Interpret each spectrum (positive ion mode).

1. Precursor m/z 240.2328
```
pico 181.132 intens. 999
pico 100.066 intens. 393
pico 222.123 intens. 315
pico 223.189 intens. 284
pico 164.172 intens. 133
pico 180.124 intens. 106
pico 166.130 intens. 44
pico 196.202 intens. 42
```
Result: Tentative composition C15H30NO+. A better scan would help confirm this. Some main peaks are unassigned, so the spectrum may be mixed. Retention 26.1 min.

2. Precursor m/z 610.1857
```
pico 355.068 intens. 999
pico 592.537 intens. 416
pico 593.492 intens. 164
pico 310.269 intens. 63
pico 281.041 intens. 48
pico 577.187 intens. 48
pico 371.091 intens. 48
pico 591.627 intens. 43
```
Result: Reads as siloxane background ion. A better scan would help confirm this. Retention 25.3 min.

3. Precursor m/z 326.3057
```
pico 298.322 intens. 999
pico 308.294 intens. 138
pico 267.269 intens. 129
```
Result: Losses from the precursor: H2O to 308.294. Tentative composition C20H40NO2+. A better scan would help confirm this. Some main peaks are unassigned, so the spectrum may be mixed. Retention 25.8 min.

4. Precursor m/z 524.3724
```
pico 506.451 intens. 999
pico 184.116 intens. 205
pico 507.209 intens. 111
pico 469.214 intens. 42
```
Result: Composition C26H55NO7P+; not identified further. A better scan would help confirm this. Some main peaks are unassigned, so the spectrum may be mixed. Retention 25.1 min.

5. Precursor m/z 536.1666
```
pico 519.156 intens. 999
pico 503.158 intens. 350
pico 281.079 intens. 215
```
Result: Reads as siloxane background ion. A better scan would help confirm this. Retention 26.2 min.

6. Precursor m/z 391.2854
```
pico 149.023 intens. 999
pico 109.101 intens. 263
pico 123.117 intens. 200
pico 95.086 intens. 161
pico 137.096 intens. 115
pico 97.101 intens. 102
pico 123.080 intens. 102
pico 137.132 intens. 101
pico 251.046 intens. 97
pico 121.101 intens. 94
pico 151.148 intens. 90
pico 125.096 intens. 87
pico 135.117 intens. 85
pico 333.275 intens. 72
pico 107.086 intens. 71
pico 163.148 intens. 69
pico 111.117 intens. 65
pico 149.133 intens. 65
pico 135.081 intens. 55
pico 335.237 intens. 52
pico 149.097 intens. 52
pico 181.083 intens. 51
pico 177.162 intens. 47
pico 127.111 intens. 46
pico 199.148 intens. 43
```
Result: Likely formula C24H38O4 ([M+H]+, ion C24H39O4+). A better scan would help confirm this. Retention 25.5 min.

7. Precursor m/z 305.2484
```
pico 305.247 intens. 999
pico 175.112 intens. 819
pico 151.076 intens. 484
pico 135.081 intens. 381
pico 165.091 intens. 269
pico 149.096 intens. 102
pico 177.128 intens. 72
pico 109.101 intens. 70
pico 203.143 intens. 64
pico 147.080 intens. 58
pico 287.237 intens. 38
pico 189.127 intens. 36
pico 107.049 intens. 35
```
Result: Tentative composition C20H33O2+. Retention 25.7 min.

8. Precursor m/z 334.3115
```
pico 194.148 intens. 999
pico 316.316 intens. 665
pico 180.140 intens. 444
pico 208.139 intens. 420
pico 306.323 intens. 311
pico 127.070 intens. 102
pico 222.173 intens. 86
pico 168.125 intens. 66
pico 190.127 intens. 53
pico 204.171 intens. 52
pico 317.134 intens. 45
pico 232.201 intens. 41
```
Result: Composition C22H40NO+; not identified further. A better scan would help confirm this. Some main peaks are unassigned, so the spectrum may be mixed. Retention 25.2 min.

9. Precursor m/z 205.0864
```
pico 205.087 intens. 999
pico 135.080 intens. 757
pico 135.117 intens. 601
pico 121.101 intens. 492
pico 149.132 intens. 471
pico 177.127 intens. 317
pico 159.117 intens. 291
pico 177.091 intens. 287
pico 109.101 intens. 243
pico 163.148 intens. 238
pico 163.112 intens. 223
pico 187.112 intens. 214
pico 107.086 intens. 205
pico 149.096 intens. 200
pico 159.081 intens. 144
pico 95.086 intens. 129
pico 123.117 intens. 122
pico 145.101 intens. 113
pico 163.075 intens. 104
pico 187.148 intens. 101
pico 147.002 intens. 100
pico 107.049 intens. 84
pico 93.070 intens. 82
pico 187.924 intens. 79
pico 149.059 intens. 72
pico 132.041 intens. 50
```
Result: Losses from the precursor: CO to 177.091, C2H2O to 163.075, CH2O2 to 159.081. Composition C12H13O3+; not identified further. Retention 25.8 min.

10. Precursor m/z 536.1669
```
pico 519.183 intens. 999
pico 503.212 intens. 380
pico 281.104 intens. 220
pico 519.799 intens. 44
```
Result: Reads as siloxane background ion. A better scan would help confirm this. Retention 25.1 min.

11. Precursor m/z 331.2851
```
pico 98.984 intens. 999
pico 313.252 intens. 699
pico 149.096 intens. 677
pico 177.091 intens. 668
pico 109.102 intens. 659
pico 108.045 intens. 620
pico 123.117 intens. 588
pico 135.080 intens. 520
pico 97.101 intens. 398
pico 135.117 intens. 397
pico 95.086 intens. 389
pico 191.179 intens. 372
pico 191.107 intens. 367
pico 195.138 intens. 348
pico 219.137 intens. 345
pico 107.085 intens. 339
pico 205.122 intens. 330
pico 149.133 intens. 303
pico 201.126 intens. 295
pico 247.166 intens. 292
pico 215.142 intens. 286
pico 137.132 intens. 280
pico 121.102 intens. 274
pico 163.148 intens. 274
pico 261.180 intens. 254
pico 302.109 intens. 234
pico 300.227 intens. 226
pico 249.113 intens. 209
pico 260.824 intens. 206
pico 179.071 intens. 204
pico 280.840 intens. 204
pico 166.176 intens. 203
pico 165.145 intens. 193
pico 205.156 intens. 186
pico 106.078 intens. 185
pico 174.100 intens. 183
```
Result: Tentative composition C19H39O4+. A better scan would help confirm this. Retention 24.9 min.

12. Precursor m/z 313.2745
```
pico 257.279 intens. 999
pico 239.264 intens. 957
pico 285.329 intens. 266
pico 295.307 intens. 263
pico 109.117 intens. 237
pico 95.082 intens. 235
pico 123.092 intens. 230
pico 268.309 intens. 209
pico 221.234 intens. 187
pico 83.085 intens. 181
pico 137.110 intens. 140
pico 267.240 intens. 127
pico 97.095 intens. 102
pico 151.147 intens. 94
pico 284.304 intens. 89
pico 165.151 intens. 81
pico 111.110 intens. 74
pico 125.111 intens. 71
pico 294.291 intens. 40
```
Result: Composition C19H37O3+; not identified further. A better scan would help confirm this. Some main peaks are unassigned, so the spectrum may be mixed. Retention 24.8 min.

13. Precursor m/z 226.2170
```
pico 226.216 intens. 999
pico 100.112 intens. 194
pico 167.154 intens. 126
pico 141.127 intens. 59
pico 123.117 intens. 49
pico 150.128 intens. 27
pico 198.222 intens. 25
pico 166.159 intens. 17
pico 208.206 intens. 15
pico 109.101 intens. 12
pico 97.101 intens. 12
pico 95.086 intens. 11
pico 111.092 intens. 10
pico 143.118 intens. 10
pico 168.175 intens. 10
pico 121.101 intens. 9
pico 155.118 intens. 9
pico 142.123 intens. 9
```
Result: Losses from the precursor: CO to 198.222. Fragments with one fitting formula: 100.112 C6H14N+, 97.101 C7H13+, 95.086 C7H11+. Retention 25.9 min.

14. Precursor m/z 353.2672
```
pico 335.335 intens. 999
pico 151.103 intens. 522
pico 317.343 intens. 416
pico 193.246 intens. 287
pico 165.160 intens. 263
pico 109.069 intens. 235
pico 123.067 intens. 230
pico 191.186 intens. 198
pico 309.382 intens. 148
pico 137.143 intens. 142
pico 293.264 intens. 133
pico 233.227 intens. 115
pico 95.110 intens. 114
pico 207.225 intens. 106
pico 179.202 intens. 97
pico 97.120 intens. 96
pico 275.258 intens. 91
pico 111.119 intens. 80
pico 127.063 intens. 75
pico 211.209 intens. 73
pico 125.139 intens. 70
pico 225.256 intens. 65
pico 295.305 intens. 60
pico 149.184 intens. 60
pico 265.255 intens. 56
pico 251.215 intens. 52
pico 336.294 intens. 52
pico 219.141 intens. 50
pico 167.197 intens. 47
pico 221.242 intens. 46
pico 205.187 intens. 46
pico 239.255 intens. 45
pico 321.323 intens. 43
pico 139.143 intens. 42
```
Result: Tentative composition C19H38NaO4+. This ion alone may not settle the call. Retention 24.9 min.

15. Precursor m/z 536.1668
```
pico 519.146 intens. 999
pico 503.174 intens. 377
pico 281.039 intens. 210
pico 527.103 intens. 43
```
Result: Reads as siloxane background ion. A better scan would help confirm this. Retention 24.0 min.

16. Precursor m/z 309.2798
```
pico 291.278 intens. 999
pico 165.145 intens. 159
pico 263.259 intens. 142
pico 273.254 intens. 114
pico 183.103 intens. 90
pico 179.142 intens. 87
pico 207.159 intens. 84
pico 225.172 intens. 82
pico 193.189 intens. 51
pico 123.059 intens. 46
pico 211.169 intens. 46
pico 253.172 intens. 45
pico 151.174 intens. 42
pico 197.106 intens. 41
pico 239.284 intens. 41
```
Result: Composition C20H37O2+; not identified further. A better scan would help confirm this. Some main peaks are unassigned, so the spectrum may be mixed. Retention 25.9 min.

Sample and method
Sample origin: Homo sapiens
Mass spectrometer: LTQ Orbitrap Velos
Material: primary lung fibroblasts
Time: 12 h
Treatment: icMERS-CoV infection
Method: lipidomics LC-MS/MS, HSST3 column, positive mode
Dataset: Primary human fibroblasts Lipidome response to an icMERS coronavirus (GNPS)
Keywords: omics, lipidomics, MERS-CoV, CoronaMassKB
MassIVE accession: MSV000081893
